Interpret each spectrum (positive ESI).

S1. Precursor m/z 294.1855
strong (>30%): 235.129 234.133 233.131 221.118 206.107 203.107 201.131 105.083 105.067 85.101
Fragments with one fitting formula: 85.101 C6H13+. Formula: undetermined. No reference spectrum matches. Eluted at 4.3 min.

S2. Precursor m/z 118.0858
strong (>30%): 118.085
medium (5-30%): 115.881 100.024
Best ion formula, uncertain: C5H12NO2+. This scan alone may not settle the call. Eluted at 2.1 min.

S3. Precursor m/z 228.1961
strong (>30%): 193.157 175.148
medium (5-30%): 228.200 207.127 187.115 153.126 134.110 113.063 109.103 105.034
The ion is C13H26NO2+. Eluted at 4.5 min.

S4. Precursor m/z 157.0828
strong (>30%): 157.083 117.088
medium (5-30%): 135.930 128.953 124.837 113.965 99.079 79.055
Best ion formula, uncertain: C6H14NaO3+. Another ion of the same compound would help confirm this. Eluted at 3.6 min.

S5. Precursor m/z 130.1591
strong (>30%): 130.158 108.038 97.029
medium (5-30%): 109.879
Best ion formula, uncertain: C8H20N+. Eluted at 2.3 min.

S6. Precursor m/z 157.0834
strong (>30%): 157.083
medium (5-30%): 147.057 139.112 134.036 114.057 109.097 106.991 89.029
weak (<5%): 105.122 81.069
Best ion formula, uncertain: C6H14NaO3+. Another ion of the same compound would help confirm this. Eluted at 4.3 min.

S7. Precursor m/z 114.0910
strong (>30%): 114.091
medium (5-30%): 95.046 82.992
Best ion formula, uncertain: C6H12NO+. This scan alone may not settle the call. Eluted at 4.7 min.

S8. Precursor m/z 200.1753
strong (>30%): 183.150 [C10H19N2O+ (NH3 lost)] 156.140
medium (5-30%): 197.921 189.026 184.148 176.964 158.966 157.136 112.959 101.023
Best ion formula, uncertain: C10H22N3O+. Another ion of the same compound would help confirm this. Eluted at 3.4 min.

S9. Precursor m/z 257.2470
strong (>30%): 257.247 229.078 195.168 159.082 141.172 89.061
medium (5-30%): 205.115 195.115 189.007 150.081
Best ion formula, uncertain: C16H33O2+. Much of the strong signal is not assigned to this ion. Eluted at 3.5 min.

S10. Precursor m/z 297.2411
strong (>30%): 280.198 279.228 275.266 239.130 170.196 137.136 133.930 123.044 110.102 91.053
Mass differences fit H2O to 279.228. Formula: undetermined. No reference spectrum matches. Eluted at 5.0 min.

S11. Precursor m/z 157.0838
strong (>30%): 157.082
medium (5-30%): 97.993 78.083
Best ion formula, uncertain: C6H14NaO3+. Another ion of the same compound would help confirm this. Eluted at 4.9 min.

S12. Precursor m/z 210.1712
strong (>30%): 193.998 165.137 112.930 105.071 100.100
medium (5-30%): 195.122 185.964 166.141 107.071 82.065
Formula: undetermined. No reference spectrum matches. Eluted at 4.9 min.

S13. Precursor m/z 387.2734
strong (>30%): 205.130 [C10H18N2NaO+ (C10H18N2O lost)]
medium (5-30%): 349.867 325.196 279.157 223.144 207.142 204.148 181.041 178.126 88.883
The ion is C20H36N4NaO2+. This scan alone may not settle the call. Eluted at 3.4 min.

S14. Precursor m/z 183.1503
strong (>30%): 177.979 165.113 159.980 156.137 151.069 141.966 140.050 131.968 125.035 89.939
The ion is C10H19N2O+. This scan alone may not settle the call. Much of the strong signal is not assigned to this ion. Eluted at 4.0 min.

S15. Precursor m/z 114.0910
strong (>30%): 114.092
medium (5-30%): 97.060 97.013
The ion is C6H12NO+. This scan alone may not settle the call. Eluted at 4.6 min.

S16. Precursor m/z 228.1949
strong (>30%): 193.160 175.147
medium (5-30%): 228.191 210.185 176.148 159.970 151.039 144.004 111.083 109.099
Best ion formula, uncertain: C13H26NO2+. Eluted at 4.4 min.

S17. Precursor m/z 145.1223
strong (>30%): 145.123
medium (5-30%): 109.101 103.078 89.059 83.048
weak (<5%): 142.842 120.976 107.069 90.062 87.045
The ion is C8H17O2+. This scan alone may not settle the call. Eluted at 4.8 min.

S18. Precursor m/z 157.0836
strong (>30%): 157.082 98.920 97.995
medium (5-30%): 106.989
Best ion formula, uncertain: C6H14NaO3+. Another ion of the same compound would help confirm this. Much of the strong signal is not assigned to this ion. Eluted at 2.6 min.

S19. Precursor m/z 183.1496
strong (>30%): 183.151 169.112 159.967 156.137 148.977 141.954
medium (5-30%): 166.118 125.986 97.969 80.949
The ion is C10H19N2O+. This scan alone may not settle the call. Much of the strong signal is not assigned to this ion. Eluted at 4.1 min.

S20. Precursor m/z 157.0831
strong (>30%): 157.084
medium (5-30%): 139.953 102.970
Best ion formula, uncertain: C6H14NaO3+. Another ion of the same compound would help confirm this. Eluted at 2.6 min.

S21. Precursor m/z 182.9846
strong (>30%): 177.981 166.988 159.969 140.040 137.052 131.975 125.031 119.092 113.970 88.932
Likely inorganic or metal-containing ion. This scan alone may not settle the call. Eluted at 2.3 min.

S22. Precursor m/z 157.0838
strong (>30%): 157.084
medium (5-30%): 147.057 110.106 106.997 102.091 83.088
Best ion formula, uncertain: C6H14NaO3+. Another ion of the same compound would help confirm this. Eluted at 4.3 min.

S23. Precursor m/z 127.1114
strong (>30%): 127.112 [C8H15O+ (precursor)] 109.101 [C8H13+ (H2O lost)] 108.044
medium (5-30%): 110.106 107.003
Ion C8H15O+, likely [M+H]+ of C8H14O; structure open. Eluted at 4.8 min.

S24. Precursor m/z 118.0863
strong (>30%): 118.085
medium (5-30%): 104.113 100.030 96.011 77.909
Best ion formula, uncertain: C5H12NO2+. Eluted at 4.1 min.

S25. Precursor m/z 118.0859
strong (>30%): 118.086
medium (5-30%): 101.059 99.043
Best ion formula, uncertain: C5H12NO2+. Eluted at 2.7 min.

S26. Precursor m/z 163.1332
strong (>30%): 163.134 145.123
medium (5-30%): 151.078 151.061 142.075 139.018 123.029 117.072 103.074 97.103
Best ion formula, uncertain: C8H19O3+. Much of the strong signal is not assigned to this ion. Eluted at 4.8 min.

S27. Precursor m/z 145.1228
strong (>30%): 145.122 [C8H17O2+ (precursor)] 89.059
medium (5-30%): 127.107 122.021 103.075 [C5H11O2+ (C3H6 lost)] 97.067 87.043 [C4H7O2+ (C4H10 lost)] 84.960
weak (<5%): 104.047 101.097 [C6H13O+ (C2H4O lost)]
Ion C8H17O2+, likely [M+H]+ of C8H16O2; structure open. This scan alone may not settle the call. Eluted at 4.8 min.
Possible structures for C8H16O2 [M+H]+ (probability): octanoate, CCCCCCCC(=O)O: 0.28 | Methyl heptanoate, CCCCCCC(=O)OC: 0.19 | Hexyl acetate, CCCCCCOC(C)=O: 0.13 | none of these: 0.40

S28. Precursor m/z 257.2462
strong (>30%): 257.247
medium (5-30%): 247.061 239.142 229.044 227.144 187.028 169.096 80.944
Best ion formula, uncertain: C16H33O2+. This scan alone may not settle the call. Eluted at 2.7 min.

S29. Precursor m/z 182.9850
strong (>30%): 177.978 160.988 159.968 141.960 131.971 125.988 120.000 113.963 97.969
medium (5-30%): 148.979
Likely inorganic or metal-containing ion. Eluted at 2.4 min.

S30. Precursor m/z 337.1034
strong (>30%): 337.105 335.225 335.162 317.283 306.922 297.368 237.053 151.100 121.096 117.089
Fragments with one fitting formula: 121.096 C4H13N2O2+. Formula: undetermined. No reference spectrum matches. Eluted at 4.3 min.

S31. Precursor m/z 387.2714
strong (>30%): 205.130 [C10H18N2NaO+ (C10H18N2O lost)]
medium (5-30%): 377.751 330.664 314.209 [C18H29NNaO2+ (C2H7N3 lost)] 241.179 229.138 206.134 196.133 [C11H18NO2+ (C9H18N3Na lost)] 178.119 [C9H17NNaO+] 147.069
The ion is C20H36N4NaO2+. This scan alone may not settle the call. Eluted at 3.4 min.

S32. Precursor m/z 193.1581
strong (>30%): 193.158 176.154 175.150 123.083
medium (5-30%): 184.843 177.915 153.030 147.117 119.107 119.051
Best ion formula, uncertain: C13H21O+. Much of the strong signal is not assigned to this ion. Eluted at 4.4 min.

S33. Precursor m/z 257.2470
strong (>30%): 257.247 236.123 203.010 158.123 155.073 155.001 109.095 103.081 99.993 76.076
Best ion formula, uncertain: C16H33O2+. This scan alone may not settle the call. Much of the strong signal is not assigned to this ion. Eluted at 2.7 min.

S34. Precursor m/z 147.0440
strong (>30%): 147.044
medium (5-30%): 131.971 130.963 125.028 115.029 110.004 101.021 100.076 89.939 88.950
Best ion formula, uncertain: C9H7O2+. This scan alone may not settle the call. Much of the strong signal is not assigned to this ion. Eluted at 3.5 min.

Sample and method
Study organism: Homo sapiens
Instrument: maXis
This injection: material: personal beauty product; method: UPLC-Q-TOF maXis positive mode
Dataset: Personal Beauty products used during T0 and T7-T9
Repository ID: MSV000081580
